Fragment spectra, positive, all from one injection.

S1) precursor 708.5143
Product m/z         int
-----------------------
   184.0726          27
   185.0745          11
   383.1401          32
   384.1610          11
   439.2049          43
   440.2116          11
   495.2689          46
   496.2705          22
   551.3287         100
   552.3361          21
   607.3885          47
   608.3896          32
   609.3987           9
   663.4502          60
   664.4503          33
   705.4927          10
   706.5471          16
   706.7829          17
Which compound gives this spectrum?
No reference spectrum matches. Ranked ion formulas (unconfirmed): C37H75NO9P+ 0.45. Neutral losses: C2H7N to 663.4502. Observed at 12.5 min.

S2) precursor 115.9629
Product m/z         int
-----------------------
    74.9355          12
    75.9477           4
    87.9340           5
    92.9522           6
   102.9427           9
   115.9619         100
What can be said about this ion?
Reads as inorganic or metal-containing ion. This scan alone may not settle the call. (p = 0.78). Observed at 13.2 min.

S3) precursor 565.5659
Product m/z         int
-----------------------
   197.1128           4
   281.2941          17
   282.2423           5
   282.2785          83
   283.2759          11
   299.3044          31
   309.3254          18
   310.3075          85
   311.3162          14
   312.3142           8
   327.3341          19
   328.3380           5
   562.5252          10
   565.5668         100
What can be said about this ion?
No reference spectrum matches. Ranked ion formulas (unconfirmed): C36H73N2O2+ 0.41. Observed at 12.6 min.

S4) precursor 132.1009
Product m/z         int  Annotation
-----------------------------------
    86.0587           9 C4H8NO+ loss of C2H6O
    86.0966          84 C5H12N+ loss of CH2O2
    88.0053          19
    98.0094           8
    98.0510           4
   101.0100          10
   111.0211          18
   115.9629           8
   121.9655           8
   123.9671           9
   132.1008         100 precursor
Annotation?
C6H14NO2+; most likely C6H13NO2 as [M+H]+. No structure assigned. Likely class: Carboxylic acids and derivatives. This scan alone may not settle the call. (p = 0.91). Observed at 12.5 min.
Possible structures for C6H13NO2 [M+H]+ (probability): Leucine, CC(C)CC(N)C(=O)O (42%); Isoleucine, CCC(C)C(N)C(=O)O (8%); none of these (50%)

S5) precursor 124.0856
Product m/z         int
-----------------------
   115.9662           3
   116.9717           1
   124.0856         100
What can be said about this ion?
The ion is C6H10N3+. This scan alone may not settle the call. Observed at 12.5 min.

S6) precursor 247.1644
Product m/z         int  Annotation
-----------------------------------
   124.0856         100  C6H10N3+
   125.0768           6
   136.0674           9
   149.0691           8
   162.9804           4
   165.1079           8
   189.1114          12 C10H13N4+ loss of C2H6N2
   206.1320           6
   207.1249           6
   222.8764           5
   247.1662          10 precursor
Identity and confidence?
Tentative composition C12H19N6+. This scan alone may not settle the call. (p = 0.87). Observed at 13.0 min.

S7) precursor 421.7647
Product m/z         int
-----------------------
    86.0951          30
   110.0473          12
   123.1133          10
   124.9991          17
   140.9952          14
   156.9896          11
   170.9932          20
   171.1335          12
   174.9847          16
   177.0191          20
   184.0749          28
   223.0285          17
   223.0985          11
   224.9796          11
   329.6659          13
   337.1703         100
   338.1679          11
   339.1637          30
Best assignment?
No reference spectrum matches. No formula scored well. Small ions: 86.0951 C5H12N+. Observed at 13.1 min.

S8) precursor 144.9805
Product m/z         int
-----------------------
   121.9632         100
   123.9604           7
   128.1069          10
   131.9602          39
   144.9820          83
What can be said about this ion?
Reads as inorganic or metal-containing ion. (p = 0.80). Observed at 12.7 min.

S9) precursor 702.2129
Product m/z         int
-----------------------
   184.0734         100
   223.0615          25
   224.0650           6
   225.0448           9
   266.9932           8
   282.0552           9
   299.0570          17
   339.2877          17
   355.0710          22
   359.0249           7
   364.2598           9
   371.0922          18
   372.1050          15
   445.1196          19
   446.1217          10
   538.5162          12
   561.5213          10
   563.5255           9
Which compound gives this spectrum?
Reads as siloxane background ion. This scan alone may not settle the call. (p = 0.93). Observed at 12.4 min.

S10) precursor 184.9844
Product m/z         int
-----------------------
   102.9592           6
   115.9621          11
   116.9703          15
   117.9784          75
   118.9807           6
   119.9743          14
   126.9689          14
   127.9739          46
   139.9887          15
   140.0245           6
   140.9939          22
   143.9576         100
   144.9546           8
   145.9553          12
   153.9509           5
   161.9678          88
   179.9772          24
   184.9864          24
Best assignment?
Reads as inorganic or metal-containing ion. (p = 0.80). Observed at 13.2 min.

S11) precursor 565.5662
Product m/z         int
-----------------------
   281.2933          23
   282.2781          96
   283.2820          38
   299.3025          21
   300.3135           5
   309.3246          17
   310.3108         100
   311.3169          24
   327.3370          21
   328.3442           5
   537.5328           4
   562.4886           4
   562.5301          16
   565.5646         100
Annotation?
The ion is C36H73N2O2+. This scan alone may not settle the call. Observed at 12.6 min.

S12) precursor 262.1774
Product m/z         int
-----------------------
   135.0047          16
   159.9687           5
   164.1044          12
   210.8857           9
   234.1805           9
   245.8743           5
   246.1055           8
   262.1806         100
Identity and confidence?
Tentative composition C16H24NO2+. This scan alone may not settle the call. Observed at 13.0 min.

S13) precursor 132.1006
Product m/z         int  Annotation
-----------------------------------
    79.9976           7
    86.0957         100 C5H12N+ loss of CH2O2
    88.0042           6
    89.0027           6
   100.1350           8
   115.9540           6
   124.9604           5
   132.1009          99 precursor
Annotation?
Tentatively Leucine, CC(C)CC(N)C(=O)O or a related isomer (C6H13NO2, [M+H]+). (p = 0.50). Observed at 12.7 min.
Possible structures for C6H13NO2 [M+H]+ (probability): Leucine, CC(C)CC(N)C(=O)O (50%); Isoleucine, CCC(C)C(N)C(=O)O (7%); none of these (43%)

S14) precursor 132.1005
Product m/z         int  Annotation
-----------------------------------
    86.0958         100 C5H12N+ loss of CH2O2
    88.0010           9
    93.0000           9
   110.0133          14
   111.0172          29
   112.0155           7
   115.9630           6
   121.9641          11
   132.1006          89 precursor
Best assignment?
C6H14NO2+; most likely C6H13NO2 as [M+H]+. No structure assigned. Likely class: Carboxylic acids and derivatives. This scan alone may not settle the call. (p = 0.85). Observed at 12.5 min.
Possible structures for C6H13NO2 [M+H]+ (probability): Leucine, CC(C)CC(N)C(=O)O (35%); Isoleucine, CCC(C)C(N)C(=O)O (10%); none of these (55%)

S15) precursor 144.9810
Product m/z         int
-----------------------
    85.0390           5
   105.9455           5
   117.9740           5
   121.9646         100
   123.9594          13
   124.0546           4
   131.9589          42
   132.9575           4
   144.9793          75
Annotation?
Reads as inorganic or metal-containing ion. (p = 0.80). Observed at 12.7 min.

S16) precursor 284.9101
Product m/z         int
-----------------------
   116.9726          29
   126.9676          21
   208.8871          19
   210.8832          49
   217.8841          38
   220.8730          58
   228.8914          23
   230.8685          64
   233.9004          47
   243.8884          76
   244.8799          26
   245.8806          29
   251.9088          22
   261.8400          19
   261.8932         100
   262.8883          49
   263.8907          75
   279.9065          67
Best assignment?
Reads as inorganic or metal-containing ion. (p = 0.80). Observed at 13.2 min.

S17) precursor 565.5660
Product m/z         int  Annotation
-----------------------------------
   281.2932          17 C18H37N2+
   282.2787          96 C18H36NO+
   283.2816          22
   299.3062          28
   300.3158           5
   309.3263          12
   310.3088          67 C20H40NO+
   311.3171          19
   327.3353          14 C20H43N2O+
   328.3385           6
   563.5526           5
   565.5658         100 precursor
Which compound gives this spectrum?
Tentatively N-[2-(hexadecanoylamino)ethyl]octadecanamide, CCCCCCCCCCCCCCCCCC(=O)NCCNC(=O)CCCCCCCCCCCCCCC or a related isomer (C36H72N2O2, [M+H]+). (p = 0.55). Observed at 12.6 min.
Possible structures for C36H72N2O2 [M+H]+ (probability): N-[2-(hexadecanoylamino)ethyl]octadecanamide, CCCCCCCCCCCCCCCCCC(=O)NCCNC(=O)CCCCCCCCCCCCCCC (55%); none of these (45%)

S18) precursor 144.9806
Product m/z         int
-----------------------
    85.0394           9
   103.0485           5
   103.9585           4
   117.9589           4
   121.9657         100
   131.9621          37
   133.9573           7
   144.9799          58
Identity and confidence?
Reads as inorganic or metal-containing ion. (p = 0.80). Observed at 12.7 min.

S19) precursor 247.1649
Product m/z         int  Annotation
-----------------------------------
   124.0851         100  C6H10N3+
   125.0871          24
   128.9752           9
   148.0831          19
   165.1109           9
   202.1231           7
   204.9848           9
   222.8600          10
   237.8748           5
   241.8962          12
   247.1629          38 precursor
Identity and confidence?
Tentative composition C12H19N6+. This scan alone may not settle the call. (p = 0.89). Observed at 12.9 min.

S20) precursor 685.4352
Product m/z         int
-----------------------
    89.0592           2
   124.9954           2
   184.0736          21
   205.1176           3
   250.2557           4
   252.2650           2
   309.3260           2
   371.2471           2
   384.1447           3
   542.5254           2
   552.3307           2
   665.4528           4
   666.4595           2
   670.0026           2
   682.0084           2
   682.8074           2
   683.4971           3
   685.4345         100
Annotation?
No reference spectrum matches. No formula scored well. Small ions: 89.0592 C4H9O2+. Observed at 12.4 min.

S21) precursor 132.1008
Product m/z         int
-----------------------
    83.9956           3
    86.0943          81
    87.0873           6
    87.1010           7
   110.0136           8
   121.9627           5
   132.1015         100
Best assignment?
The ion is C6H14NO2+. This scan alone may not settle the call. Observed at 12.6 min.

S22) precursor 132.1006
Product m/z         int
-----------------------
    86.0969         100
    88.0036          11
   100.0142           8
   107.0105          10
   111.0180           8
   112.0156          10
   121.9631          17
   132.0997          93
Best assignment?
Tentative composition C6H14NO2+. This scan alone may not settle the call. Observed at 12.7 min.

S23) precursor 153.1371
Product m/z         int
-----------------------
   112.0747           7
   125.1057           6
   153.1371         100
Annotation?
Tentative composition C9H17N2+. This scan alone may not settle the call. Observed at 12.9 min.

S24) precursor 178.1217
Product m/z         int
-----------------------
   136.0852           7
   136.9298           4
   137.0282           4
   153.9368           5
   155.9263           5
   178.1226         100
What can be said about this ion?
Tentative composition C11H16NO+. Observed at 12.7 min.

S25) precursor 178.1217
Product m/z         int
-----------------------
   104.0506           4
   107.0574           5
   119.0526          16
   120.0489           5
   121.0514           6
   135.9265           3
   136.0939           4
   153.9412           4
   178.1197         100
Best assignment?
Tentative composition C11H16NO+. Observed at 13.2 min.

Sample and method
Species: Mus musculus
Mass spectrometer: maXis
Data set: CalTech murine model autism study
